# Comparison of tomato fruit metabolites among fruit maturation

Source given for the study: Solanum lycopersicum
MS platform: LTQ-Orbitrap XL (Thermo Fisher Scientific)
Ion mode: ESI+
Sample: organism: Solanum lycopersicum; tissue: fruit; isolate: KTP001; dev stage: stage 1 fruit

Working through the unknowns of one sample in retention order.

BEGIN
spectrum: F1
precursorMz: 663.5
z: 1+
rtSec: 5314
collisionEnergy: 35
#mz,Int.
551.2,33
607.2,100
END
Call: Best ion formula, uncertain: C42H64O4P+. This spectrum alone may not be enough to confirm it.

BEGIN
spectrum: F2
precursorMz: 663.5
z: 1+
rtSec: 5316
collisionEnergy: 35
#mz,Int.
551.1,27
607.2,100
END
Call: Best ion formula, uncertain: C42H64O4P+. This spectrum alone may not be enough to confirm it.

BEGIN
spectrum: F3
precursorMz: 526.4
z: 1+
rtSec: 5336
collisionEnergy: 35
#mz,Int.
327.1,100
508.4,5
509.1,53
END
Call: Best ion formula, uncertain: C27H60NO8+. This spectrum alone may not be enough to confirm it.

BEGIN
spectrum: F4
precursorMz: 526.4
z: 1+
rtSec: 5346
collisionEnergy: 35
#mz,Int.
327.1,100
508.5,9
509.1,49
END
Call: Best ion formula, uncertain: C27H60NO8+. This spectrum alone may not be enough to confirm it.

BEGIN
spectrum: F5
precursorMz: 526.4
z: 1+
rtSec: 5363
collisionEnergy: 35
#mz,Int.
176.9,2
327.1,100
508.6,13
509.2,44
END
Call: Best ion formula, uncertain: C27H60NO8+. This spectrum alone may not be enough to confirm it.

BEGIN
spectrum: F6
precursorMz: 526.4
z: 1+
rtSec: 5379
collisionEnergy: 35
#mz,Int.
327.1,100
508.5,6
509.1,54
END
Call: Best ion formula, uncertain: C27H60NO8+. This spectrum alone may not be enough to confirm it.

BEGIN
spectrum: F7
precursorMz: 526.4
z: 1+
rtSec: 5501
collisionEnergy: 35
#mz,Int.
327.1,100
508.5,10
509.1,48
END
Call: Best ion formula, uncertain: C27H60NO8+. This spectrum alone may not be enough to confirm it.

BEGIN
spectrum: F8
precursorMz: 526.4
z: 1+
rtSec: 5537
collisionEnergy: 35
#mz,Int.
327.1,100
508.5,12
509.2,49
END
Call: Best ion formula, uncertain: C27H60NO8+. This spectrum alone may not be enough to confirm it.

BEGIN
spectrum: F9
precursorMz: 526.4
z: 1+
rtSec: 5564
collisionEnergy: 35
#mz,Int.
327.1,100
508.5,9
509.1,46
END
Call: Best ion formula, uncertain: C27H60NO8+. This spectrum alone may not be enough to confirm it.

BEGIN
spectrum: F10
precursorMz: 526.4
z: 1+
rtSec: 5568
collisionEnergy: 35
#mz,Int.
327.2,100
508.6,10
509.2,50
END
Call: Best ion formula, uncertain: C27H60NO8+. This spectrum alone may not be enough to confirm it.

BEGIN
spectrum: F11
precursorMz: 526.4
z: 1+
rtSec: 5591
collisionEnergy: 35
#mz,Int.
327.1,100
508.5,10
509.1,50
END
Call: Best ion formula, uncertain: C27H60NO8+. This spectrum alone may not be enough to confirm it.

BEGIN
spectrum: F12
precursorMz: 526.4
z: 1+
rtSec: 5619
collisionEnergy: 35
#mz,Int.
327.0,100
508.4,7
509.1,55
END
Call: Best ion formula, uncertain: C27H60NO8+. This spectrum alone may not be enough to confirm it.

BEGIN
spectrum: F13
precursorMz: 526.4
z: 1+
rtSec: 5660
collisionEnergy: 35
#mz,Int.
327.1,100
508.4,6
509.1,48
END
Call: Best ion formula, uncertain: C27H60NO8+. This spectrum alone may not be enough to confirm it.

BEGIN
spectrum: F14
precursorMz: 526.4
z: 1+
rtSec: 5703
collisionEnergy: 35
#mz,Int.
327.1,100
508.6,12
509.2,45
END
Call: Best ion formula, uncertain: C27H60NO8+. This spectrum alone may not be enough to confirm it.

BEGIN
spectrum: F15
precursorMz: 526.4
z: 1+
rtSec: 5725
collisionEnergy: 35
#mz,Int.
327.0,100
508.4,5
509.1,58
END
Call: Best ion formula, uncertain: C27H60NO8+. This spectrum alone may not be enough to confirm it.
